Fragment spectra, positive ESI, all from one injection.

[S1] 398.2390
398.241 999 precursor
119.082 185
113.058 182 C4H10NaO2+
136.060 109
282.962 59
191.996 58
323.129 57
294.119 57
383.191 55
276.016 30
What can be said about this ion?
C21H33N3NaO3+; most likely C21H33N3O3 as [M+Na]+. No structure assigned. This ion alone may not settle the call. Estimated probability 0.76. tR 2.7 min.

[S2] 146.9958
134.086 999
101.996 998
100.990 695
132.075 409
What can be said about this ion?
Tentative composition C4H4ClN2O2+. This scan alone may not settle the call. Much of the strong signal is not assigned to this ion. tR 1.1 min.

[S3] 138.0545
108.043 999 C6H6NO+
109.941 555
106.025 86
What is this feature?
Composition C7H8NO2+; not identified further. Class: Pyridines and derivatives. This scan alone may not settle the call. Estimated probability 0.98. tR 2.3 min.

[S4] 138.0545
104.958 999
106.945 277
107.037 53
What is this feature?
Tentative composition C7H8NO2+. Much of the strong signal is not assigned to this ion. tR 1.3 min.

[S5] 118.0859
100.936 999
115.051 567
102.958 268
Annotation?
Composition C5H12NO2+; not identified further. Much of the strong signal is not assigned to this ion. tR 2.8 min.

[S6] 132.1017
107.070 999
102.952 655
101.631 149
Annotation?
Composition C6H14NO2+; not identified further. This scan alone may not settle the call. Much of the strong signal is not assigned to this ion. tR 3.7 min.

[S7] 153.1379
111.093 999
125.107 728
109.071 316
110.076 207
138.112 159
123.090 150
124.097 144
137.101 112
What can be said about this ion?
Composition C9H17N2+; not identified further. This scan alone may not settle the call. tR 4.3 min.

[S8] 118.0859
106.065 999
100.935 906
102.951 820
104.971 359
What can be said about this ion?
Composition C5H12NO2+; not identified further. Much of the strong signal is not assigned to this ion. tR 1.3 min.

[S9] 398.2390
398.241 999 precursor
278.161 125 C16H21N3Na+
177.097 90
177.066 79
134.995 49
196.027 40
313.170 33
153.071 27
383.209 24
206.823 21
Best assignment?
C21H33N3NaO3+; most likely C21H33N3O3 as [M+Na]+. No structure assigned. This ion alone may not settle the call. Estimated probability 0.76. tR 2.7 min.

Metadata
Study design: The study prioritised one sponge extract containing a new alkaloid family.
Sample: run type: standard; method: UPLC-QTOF MS/MS, Agilent 6545
Title: Marine Specimens Lab
